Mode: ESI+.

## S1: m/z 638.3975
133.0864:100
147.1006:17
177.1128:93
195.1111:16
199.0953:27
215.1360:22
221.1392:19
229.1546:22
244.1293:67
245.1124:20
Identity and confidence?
By mass alone: 133.0864 C6H13O3+. No formula scored well. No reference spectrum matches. Eluted at 6.5 min.

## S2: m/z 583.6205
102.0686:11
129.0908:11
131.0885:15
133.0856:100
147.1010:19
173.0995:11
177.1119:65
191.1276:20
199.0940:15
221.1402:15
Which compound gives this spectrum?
No formula scored well. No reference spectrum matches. Eluted at 6.8 min.

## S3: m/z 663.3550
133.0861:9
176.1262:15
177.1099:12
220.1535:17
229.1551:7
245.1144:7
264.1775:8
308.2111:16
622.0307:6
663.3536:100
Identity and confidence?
By mass alone: 133.0861 C6H13O3+. No formula scored well. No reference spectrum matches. Eluted at 7.9 min.

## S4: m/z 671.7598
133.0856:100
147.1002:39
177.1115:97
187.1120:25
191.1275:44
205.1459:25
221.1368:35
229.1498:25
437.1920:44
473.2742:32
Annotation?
No formula scored well. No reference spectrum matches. Eluted at 7.5 min.

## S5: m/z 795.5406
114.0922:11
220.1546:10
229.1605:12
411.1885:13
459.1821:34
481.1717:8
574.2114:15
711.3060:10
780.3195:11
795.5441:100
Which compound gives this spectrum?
No formula scored well. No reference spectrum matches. Eluted at 8.2 min.

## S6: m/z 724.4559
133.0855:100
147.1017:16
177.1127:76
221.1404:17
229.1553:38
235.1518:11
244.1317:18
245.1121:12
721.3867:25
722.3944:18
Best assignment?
By mass alone: 147.1017 C7H15O3+. No formula scored well. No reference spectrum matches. Eluted at 6.6 min.

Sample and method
Species: Staphylococcus aureus
Instrument: maXis
This injection: strain: JE2; setting: anaerobic; method: C18 reversed phase, maXis Q-TOF, ESI positive; material: culture XAD16 extract; extract: methanol-water (4:1); treatment: monoculture; medium: BHI with XAD16
Title: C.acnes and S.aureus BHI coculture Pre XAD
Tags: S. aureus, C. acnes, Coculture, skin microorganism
